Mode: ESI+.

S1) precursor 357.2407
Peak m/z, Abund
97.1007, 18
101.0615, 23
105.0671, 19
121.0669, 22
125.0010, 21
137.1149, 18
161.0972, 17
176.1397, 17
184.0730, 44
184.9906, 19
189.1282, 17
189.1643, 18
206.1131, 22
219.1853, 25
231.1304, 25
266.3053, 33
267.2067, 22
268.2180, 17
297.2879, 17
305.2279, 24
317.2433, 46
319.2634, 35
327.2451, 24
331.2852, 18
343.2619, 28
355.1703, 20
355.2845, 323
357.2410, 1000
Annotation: Tentative composition C21H34NaO3+. A better scan would help confirm this. It comes off at 9.2 min.

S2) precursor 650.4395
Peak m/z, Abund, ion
86.0959, 45, C5H12N+
124.9998, 61, C2H6O4P+
184.0739, 1000, 
185.0739, 27, 
333.2440, 24, 
650.4397, 508, C33H65NO9P+ (precursor)
Annotation: A weak lead: PC 25:1;O, C33H64NO9P, [M+H]+. Confidence 0.53. It comes off at 9.2 min.

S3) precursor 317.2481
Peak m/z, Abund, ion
81.0696, 200, C6H9+
91.0551, 259, C7H7+
93.0705, 142, C7H9+
105.0691, 225, C8H9+
117.0700, 303, C9H9+
119.0844, 105, 
128.0618, 96, C10H8+•
129.0684, 339, 
131.0865, 292, C10H11+ (loss of C11H22O2)
133.1001, 146, 
141.0703, 156, C11H9+ (loss of C10H24O2)
143.0864, 102, C11H11+ (loss of C10H22O2)
145.1015, 98, C11H13+ (loss of C10H20O2)
157.1035, 108, 
159.1161, 96, C12H15+ (loss of C9H18O2)
161.1364, 162, 
169.1014, 226, C13H13+ (loss of C8H20O2)
171.1165, 104, C13H15+ (loss of C8H18O2)
173.1328, 170, C13H17+ (loss of C8H16O2)
175.1471, 101, 
183.1181, 220, 
187.1090, 135, 
243.2061, 109, 
257.1916, 123, 
267.2103, 207, C20H27+ (loss of CH6O2)
285.2222, 504, C20H29O+ (loss of CH4O)
286.2272, 167, 
317.2489, 1000, C21H33O2+ (precursor)
Annotation: Ion formula C21H33O2+; adduct and structure open. A better scan would help confirm this. Confidence 0.97. It comes off at 9.3 min.
Ranked candidates for C21H32O2 [M+H]+: Norboletone, CCC1(O)CCC2C3CCC4=CC(=O)CCC4C3CCC21CC 23% | methyl (E)-6-(4-octylphenyl)hex-5-enoate, CCCCCCCCc1ccc(C=CCCCC(=O)OC)cc1 4% | not listed 73%

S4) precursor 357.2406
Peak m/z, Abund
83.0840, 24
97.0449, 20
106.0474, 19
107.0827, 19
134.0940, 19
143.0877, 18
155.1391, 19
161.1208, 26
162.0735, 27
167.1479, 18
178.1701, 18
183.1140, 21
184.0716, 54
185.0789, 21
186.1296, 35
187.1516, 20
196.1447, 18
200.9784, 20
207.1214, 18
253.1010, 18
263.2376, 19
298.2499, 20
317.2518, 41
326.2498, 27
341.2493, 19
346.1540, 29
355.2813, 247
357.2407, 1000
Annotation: Tentative composition C21H34NaO3+. A better scan would help confirm this. It comes off at 9.3 min.

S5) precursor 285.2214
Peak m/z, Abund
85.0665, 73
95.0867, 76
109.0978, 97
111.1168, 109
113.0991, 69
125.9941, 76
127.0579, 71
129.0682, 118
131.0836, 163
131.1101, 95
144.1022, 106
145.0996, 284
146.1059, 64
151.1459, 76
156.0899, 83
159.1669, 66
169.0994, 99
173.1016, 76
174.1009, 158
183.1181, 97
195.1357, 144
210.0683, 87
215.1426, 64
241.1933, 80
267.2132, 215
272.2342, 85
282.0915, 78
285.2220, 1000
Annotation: Ion formula C20H29O+; adduct and structure open. A better scan would help confirm this. It comes off at 9.3 min.

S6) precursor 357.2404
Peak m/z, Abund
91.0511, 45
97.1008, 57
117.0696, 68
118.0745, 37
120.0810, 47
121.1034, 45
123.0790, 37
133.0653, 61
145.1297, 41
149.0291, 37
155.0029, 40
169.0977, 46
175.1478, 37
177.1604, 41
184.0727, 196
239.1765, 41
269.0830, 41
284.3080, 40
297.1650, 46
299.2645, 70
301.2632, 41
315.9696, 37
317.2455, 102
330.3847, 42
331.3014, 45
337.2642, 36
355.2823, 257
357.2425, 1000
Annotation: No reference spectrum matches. No formula scored well. By mass alone: 169.0977 C8H13N2O2+, 120.0810 C8H10N+, 117.0696 C9H9+, 97.1008 C7H13+. It comes off at 9.3 min.

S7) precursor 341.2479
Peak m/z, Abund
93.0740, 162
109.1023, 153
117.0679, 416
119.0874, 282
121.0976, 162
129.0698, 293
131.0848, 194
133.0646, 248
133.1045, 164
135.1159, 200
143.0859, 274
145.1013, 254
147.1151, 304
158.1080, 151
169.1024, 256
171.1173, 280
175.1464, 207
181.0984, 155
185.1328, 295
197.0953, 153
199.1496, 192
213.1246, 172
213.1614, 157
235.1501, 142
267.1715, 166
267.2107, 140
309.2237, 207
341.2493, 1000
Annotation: Tentative composition C23H33O2+. It comes off at 9.3 min.

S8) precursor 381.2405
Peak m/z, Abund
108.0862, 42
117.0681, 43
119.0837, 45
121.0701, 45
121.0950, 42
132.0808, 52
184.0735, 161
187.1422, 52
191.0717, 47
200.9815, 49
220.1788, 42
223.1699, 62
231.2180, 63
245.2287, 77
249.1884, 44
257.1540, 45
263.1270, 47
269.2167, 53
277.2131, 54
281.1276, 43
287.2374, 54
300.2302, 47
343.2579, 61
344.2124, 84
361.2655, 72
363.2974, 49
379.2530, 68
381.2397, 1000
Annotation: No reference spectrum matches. No formula scored well. By mass alone: 132.0808 C9H10N+. It comes off at 9.3 min.

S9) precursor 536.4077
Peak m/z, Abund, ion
86.0944, 89, 
104.1073, 841, C5H14NO+
122.1007, 39, 
124.9997, 257, C2H6O4P+
126.0034, 52, 
161.0963, 48, C11H13O+
166.0624, 89, C5H13NO3P+
184.0733, 833, 
209.0415, 41, 
265.2148, 53, 
295.9319, 39, 
299.3061, 40, 
333.7126, 41, 
337.2039, 58, 
355.3116, 52, 
385.1993, 42, 
407.3183, 50, 
422.2418, 44, 
449.2015, 45, 
499.3549, 42, 
501.3992, 71, 
515.3952, 43, 
516.3394, 47, 
520.3695, 41, 
533.3921, 57, 
533.9364, 39, 
534.3893, 393, 
536.4086, 1000, C28H59NO6P+ (precursor)
Annotation: C28H59NO6P+; most likely C28H58NO6P as [M+H]+. No structure assigned. Class: Glycerophospholipids. Confidence 0.93. It comes off at 9.3 min.

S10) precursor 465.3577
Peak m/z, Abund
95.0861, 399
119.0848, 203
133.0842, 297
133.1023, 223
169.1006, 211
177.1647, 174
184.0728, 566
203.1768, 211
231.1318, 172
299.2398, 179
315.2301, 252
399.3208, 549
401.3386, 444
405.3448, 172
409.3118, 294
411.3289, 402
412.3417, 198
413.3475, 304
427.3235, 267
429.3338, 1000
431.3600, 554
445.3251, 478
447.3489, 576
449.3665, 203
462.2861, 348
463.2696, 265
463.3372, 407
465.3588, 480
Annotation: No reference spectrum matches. No formula scored well. By mass alone: 169.1006 C13H13+, 95.0861 C7H11+. It comes off at 9.4 min.

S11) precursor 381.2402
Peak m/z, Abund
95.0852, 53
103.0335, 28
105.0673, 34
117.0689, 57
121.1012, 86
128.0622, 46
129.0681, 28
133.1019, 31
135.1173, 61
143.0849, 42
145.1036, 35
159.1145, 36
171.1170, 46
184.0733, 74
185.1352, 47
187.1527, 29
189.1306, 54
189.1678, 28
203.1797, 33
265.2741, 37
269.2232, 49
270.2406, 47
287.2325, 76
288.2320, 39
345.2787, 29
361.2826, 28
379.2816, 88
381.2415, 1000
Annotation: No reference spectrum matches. No formula scored well. By mass alone: 171.1170 C13H15+, 135.1173 C10H15+, 121.1012 C9H13+, 95.0852 C7H11+. It comes off at 9.4 min.

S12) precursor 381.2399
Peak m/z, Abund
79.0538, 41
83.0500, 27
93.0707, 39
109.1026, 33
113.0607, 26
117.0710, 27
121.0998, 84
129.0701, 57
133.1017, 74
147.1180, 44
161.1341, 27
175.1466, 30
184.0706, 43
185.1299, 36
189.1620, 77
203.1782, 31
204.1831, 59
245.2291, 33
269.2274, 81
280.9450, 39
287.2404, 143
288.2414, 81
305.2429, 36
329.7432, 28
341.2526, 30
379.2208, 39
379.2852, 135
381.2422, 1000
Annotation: Tentative composition C23H34NaO3+. A better scan would help confirm this. It comes off at 9.4 min.

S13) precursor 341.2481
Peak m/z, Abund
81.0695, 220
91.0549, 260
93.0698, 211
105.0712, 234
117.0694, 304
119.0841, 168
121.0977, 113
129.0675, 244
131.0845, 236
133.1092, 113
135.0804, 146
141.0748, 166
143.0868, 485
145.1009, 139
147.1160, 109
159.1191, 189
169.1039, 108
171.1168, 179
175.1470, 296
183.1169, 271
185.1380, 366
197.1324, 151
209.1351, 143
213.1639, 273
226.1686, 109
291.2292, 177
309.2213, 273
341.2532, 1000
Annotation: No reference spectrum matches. No formula scored well. Mass differences fit CH4O to 309.2213. By mass alone: 171.1168 C13H15+, 145.1009 C11H13+, 135.0804 C9H11O+, 121.0977 C4H13N2O2+, 117.0694 C9H9+, 93.0698 C7H9+, 81.0695 C6H9+. It comes off at 9.4 min.

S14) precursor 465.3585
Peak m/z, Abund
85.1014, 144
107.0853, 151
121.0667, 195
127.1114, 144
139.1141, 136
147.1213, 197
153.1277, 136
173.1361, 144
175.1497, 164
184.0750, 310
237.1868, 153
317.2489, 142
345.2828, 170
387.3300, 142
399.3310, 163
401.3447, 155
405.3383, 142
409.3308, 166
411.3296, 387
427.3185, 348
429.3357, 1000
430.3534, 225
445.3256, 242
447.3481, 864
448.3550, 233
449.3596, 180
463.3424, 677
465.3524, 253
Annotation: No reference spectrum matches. Formula candidates: C28H49O5+, score 0.89. Top candidate: [M+H]+ of C28H48O5. Under C28H49O5+: assigned ions: 447.3481 C28H47O4+, 429.3357 C28H45O3+, 409.3308 C25H45O4+, 153.1277 C10H17O+, 127.1114 C8H15O+, 107.0853 C8H11+, 85.1014 C6H13+. Mass differences fit H2O to 447.3481, C2H4O2 to 405.3383. It comes off at 9.4 min.

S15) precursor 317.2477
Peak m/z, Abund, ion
81.0713, 89, 
91.0543, 71, C7H7+
93.0710, 79, 
95.0866, 123, 
105.0700, 222, C8H9+
107.0854, 58, C8H11+
117.0692, 137, C9H9+
119.0857, 144, C9H11+ (loss of C12H22O2)
129.0694, 112, C10H9+ (loss of C11H24O2)
131.0859, 204, C10H11+ (loss of C11H22O2)
133.1011, 111, C10H13+ (loss of C11H20O2)
135.1170, 68, C10H15+ (loss of C11H18O2)
145.1020, 177, C11H13+ (loss of C10H20O2)
155.0854, 66, C12H11+ (loss of C9H22O2)
159.1169, 57, C12H15+ (loss of C9H18O2)
173.0965, 66, C12H13O+ (loss of C9H20O)
173.1327, 73, C13H17+ (loss of C8H16O2)
175.1486, 71, C13H19+ (loss of C8H14O2)
183.1182, 126, 
197.1339, 64, 
201.1290, 101, 
201.1649, 124, 
215.1429, 64, C15H19O+ (loss of C6H14O)
243.2110, 60, C18H27+ (loss of C3H6O2)
267.2119, 211, 
285.2203, 378, C20H29O+ (loss of CH4O)
286.2255, 84, 
317.2476, 1000, C21H33O2+ (precursor)
Annotation: C21H33O2+; most likely C21H32O2 as [M+H]+. No structure assigned. Confidence 0.75. It comes off at 9.4 min.

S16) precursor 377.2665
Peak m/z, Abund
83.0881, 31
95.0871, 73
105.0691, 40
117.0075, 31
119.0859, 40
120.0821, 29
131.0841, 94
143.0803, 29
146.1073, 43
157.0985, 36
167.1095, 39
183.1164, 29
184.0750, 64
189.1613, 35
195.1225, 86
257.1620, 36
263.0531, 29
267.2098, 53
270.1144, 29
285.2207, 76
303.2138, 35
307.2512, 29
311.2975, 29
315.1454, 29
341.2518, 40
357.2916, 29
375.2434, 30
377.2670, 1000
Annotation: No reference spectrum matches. No formula scored well. By mass alone: 119.0859 C9H11+. It comes off at 9.4 min.

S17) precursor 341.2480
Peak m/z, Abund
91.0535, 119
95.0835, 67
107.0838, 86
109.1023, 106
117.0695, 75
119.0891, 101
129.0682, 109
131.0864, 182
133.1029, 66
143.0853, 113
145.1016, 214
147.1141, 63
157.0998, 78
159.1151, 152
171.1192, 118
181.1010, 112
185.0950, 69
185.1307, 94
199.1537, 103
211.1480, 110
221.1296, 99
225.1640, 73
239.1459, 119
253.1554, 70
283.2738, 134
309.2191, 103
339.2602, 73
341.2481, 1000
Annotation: Tentative composition C23H33O2+. It comes off at 9.4 min.

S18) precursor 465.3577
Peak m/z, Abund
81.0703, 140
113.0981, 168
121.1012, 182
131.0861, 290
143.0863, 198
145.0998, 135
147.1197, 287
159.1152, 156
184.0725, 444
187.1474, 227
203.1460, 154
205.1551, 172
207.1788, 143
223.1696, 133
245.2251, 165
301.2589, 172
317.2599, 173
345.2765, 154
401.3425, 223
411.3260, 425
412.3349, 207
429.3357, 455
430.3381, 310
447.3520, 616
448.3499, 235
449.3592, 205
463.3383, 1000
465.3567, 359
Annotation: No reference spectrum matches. No formula scored well. Mass differences fit 2 H2O to 429.3357, 3 H2O to 411.3260, CH2O2 + H2O to 401.3425. By mass alone: 131.0861 C10H11+, 121.1012 C9H13+, 81.0703 C6H9+. It comes off at 9.5 min.

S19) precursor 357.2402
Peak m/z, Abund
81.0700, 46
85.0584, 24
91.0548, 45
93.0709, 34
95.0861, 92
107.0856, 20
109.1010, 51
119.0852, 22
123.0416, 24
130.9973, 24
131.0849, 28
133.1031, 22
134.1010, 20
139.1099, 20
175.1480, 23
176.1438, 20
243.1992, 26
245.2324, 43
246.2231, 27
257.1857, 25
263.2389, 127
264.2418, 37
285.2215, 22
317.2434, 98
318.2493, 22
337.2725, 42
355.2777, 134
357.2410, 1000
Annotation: Tentative composition C21H34NaO3+. It comes off at 9.5 min.

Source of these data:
Organism: Homo sapiens
Acquired on: maXis 4G
Study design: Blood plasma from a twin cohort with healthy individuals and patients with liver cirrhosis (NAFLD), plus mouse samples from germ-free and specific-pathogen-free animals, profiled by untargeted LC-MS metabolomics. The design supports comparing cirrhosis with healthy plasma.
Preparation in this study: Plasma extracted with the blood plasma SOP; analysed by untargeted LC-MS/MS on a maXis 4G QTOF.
Clinical group: healthy
Material: blood plasma
Study: Nobel twin study blood plasma
Accession: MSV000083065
